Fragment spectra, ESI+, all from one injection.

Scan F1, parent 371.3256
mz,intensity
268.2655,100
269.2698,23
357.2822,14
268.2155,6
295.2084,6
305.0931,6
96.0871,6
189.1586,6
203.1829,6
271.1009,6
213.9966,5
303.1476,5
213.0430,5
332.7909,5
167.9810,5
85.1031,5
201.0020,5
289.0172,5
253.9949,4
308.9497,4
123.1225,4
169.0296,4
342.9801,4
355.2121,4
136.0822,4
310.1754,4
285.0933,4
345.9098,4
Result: The ion is C21H43N2O3+. A better scan would help confirm this. Retention time: 4.1 min.

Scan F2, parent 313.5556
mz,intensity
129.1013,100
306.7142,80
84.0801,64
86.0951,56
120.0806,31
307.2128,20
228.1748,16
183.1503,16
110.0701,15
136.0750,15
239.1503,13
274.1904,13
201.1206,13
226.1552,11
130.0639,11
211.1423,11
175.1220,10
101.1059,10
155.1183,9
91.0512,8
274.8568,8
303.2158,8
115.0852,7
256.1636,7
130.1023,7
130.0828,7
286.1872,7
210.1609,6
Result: Low-mass fragments fit 101.1059 C5H13N2+, 86.0951 C5H12N+, 84.0801 C5H10N+. Possible markers: 86.0951 (leucine or isoleucine immonium), 84.0801 (lysine or pipecolate immonium). Retention time: 2.2 min.

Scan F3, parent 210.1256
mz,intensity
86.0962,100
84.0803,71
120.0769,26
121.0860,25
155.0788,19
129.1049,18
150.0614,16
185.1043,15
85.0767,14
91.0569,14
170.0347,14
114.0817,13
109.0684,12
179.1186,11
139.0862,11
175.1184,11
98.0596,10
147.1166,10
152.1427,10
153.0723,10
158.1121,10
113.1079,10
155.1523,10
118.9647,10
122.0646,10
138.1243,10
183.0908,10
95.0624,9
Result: Low-mass fragments fit 147.1166 C11H15+, 113.1079 C6H13N2+, 86.0962 C5H12N+, 85.0767 C4H9N2+, 84.0803 C5H10N+. Possible markers: 86.0962 (leucine or isoleucine immonium), 84.0803 (lysine or pipecolate immonium). Candidate ion formulas, none certain: C8H21NO3P+ (45% of fragment height). Retention time: 1.0 min.

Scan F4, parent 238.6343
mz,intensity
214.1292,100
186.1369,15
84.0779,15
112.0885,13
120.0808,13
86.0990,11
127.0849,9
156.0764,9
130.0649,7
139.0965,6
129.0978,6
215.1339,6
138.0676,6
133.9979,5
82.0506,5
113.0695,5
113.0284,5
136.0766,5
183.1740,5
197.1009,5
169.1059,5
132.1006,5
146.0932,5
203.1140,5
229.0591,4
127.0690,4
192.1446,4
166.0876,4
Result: Not annotated. Retention time: 1.3 min.

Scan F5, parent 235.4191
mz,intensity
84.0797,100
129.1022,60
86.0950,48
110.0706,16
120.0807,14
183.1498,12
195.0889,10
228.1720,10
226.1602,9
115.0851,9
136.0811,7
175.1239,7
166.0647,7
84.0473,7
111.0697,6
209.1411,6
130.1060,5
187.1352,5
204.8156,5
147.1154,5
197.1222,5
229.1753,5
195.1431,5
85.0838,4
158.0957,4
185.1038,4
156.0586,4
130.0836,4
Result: No annotation. Retention time: 2.2 min.

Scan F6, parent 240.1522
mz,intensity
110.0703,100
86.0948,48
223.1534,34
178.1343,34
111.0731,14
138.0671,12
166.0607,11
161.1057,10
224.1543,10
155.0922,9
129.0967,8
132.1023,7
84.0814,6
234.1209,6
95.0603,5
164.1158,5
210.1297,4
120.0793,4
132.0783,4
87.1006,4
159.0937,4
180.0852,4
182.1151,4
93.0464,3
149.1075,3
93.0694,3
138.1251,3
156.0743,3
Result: Low-mass fragments fit 95.0603 C5H7N2+, 84.0814 C5H10N+. Retention time: 2.4 min.

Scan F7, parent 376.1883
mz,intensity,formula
233.1282,100,C13H17N2O2+
261.1251,36,C17H15N3+•
116.0707,25,C5H10NO2+
136.0748,21,C8H10NO+
279.1324,19,C14H19N2O4+
86.0949,13,C5H12N+
376.1926,10,
234.1308,9,
120.0852,8,
156.0793,8,C11H10N+
157.0977,7,C7H13N2O2+
200.1867,7,
171.1127,7,C8H15N2O2+
129.0993,7,
183.1496,6,C10H19N2O+
197.0988,6,
262.1267,6,
86.0610,5,
137.0803,5,
119.0505,5,
172.0115,5,
113.0710,4,C5H9N2O+
347.1314,4,
84.0818,4,
235.1261,4,C9H19N2O5+
91.0518,4,
127.0883,4,
346.6668,4,
Result: [M+H]+ of C19H25N3O5; a weak lead is Pro-Tyr-Pro, O=C(NC(Cc1ccc(O)cc1)C(=O)N1CCCC1C(=O)O)C1CCCN1 or something close to it. Estimated probability 0.56. Retention time: 1.1 min.
Possible structures for C19H25N3O5 [M+H]+ (probability): Pro-Tyr-Pro, O=C(NC(Cc1ccc(O)cc1)C(=O)N1CCCC1C(=O)O)C1CCCN1: 0.56; Tyr-Pro-Pro, NC(Cc1ccc(O)cc1)C(=O)N1CCCC1C(=O)N1CCCC1C(=O)O: 0.04; something else: 0.40

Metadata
Organism listed for the study: Homo sapiens
MS platform: maXis
Study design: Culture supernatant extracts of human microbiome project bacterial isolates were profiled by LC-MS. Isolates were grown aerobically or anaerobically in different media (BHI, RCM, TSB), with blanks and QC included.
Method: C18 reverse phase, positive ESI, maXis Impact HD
Extract: SPE, 100% methanol elution
Medium: brain heart infusion broth
Strain: Olsenella sp. F0356
Setting: anaerobic
Material: culture supernatant
Data set: HMP cultures full set
Keywords: bacteria, cultures, gut
Repository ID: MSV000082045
